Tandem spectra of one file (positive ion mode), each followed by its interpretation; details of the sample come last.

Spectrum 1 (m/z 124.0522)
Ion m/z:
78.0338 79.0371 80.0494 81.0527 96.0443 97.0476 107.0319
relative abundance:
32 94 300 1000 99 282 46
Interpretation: Small ions: 96.0443 C5H6NO+, 80.0494 C5H6N+. tR 0.8 min.

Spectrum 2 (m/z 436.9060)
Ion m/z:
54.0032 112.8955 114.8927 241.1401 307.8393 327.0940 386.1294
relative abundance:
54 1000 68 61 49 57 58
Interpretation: Likely inorganic or metal-containing ion. Estimated probability 0.65. tR 1.2 min.

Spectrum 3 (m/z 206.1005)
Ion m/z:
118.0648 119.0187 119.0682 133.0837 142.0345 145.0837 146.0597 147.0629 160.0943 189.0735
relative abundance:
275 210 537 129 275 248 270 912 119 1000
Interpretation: Ion formula C11H13N2O2+; adduct and structure open. What was isolated is the M+1 isotope of that ion. tR 1.4 min.

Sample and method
Instrument: Thermo Fusion
Sample: material: metabolite standards; run type: standard; method: positive ion mode
Project: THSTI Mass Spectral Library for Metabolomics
